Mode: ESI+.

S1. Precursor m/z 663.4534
1. [607.3907, 100] C38H56O4P+ (loss of C4H8)
2. [608.3943, 64]
3. [551.3295, 61] C34H48O4P+
4. [663.4530, 57] C42H64O4P+ (precursor)
5. [495.2667, 32] C30H40O4P+
6. [552.3311, 25]
7. [609.3967, 19]
8. [496.2697, 11]
9. [57.0698, 9] C4H9+
10. [439.2003, 8]
11. [327.0771, 6] C18H16O4P+
12. [440.2075, 6]
13. [553.3343, 5]
14. [133.0835, 4]
15. [497.2779, 4]
16. [525.3730, 4]
Likely formula C42H63O4P ([M+H]+, ion C42H64O4P+). This scan alone may not settle the call. It comes off at 11.9 min.
Chance of each structure for C42H63O4P [M+H]+: Tris(2,4-di-tert-butylphenyl)phosphate, CC(C)(C)c1ccc(OP(=O)(Oc2ccc(C(C)(C)C)cc2C(C)(C)C)Oc2ccc(C(C)(C)C)cc2C(C)(C)C)c(C(C)(C)C)c1 (0.28) | CC(C)(C)c1cc(OP(=O)(Oc2ccc(C(C)(C)C)cc2C(C)(C)C)Oc2ccc(C(C)(C)C)cc2C(C)(C)C)cc(C(C)(C)C)c1 (0.03) | not listed (0.69)

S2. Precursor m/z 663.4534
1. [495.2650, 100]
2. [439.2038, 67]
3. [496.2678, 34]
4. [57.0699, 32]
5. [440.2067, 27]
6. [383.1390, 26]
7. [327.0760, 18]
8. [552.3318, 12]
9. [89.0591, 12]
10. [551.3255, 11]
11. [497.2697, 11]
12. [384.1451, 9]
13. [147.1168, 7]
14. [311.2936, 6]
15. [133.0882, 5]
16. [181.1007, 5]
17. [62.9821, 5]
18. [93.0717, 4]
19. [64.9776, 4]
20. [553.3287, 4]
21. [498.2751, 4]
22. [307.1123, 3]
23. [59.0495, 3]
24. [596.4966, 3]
Low-mass fragments fit 147.1168 C11H15+, 89.0591 C4H9O2+, 57.0699 C4H9+. It comes off at 12.0 min.

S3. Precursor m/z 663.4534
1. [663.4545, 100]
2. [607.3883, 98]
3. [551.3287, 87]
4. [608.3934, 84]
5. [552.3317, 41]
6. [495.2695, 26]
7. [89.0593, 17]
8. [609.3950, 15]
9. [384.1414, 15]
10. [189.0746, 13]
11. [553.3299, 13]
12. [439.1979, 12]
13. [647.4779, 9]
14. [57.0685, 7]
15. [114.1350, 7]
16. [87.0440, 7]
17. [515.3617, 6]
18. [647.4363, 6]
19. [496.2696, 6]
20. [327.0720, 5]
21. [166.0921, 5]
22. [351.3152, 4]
Ion formula C42H64O4P+; adduct and structure open. This scan alone may not settle the call. It comes off at 12.1 min.

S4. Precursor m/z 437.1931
1. [57.0692, 100] C4H9+
2. [83.0841, 89]
3. [437.1941, 43] C24H30NaO6+ (precursor)
4. [122.1064, 10]
Best ion formula, uncertain: C24H30NaO6+. This scan alone may not settle the call. It comes off at 12.0 min.

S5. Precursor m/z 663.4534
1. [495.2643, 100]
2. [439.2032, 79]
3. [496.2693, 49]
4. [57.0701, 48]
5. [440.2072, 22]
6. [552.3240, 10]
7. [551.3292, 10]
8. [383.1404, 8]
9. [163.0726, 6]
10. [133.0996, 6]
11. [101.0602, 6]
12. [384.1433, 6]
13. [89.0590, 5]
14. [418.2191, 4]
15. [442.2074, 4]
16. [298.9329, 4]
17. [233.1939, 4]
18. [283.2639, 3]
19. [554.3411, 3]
Low-mass fragments fit 101.0602 C5H9O2+, 57.0701 C4H9+. It comes off at 12.1 min.

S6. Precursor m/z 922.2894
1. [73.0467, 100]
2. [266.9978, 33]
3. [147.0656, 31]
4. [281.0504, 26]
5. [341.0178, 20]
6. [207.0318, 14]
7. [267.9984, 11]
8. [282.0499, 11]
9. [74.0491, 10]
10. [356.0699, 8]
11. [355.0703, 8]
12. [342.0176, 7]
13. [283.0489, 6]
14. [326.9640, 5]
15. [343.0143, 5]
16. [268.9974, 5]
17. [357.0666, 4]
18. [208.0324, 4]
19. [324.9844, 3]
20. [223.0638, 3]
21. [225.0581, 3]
Likely siloxane background ion. It comes off at 11.9 min.

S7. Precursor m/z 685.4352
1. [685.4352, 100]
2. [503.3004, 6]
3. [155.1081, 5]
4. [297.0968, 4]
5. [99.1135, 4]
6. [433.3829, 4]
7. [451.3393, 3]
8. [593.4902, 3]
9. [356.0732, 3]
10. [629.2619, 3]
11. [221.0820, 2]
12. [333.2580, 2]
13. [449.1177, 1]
Ion formula C42H63NaO4P+; adduct and structure open. Another ion of the same compound would help confirm this. It comes off at 11.9 min.

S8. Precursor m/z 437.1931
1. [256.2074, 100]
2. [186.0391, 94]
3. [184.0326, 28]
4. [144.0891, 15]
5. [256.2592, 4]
Best ion formula, uncertain: C24H30NaO6+. This scan alone may not settle the call. Much of the strong signal is not assigned to this ion. It comes off at 12.0 min.

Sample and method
Organism or sample type: Tunicata
Acquired on: 6545 Q-TOF LC/MS
Preparation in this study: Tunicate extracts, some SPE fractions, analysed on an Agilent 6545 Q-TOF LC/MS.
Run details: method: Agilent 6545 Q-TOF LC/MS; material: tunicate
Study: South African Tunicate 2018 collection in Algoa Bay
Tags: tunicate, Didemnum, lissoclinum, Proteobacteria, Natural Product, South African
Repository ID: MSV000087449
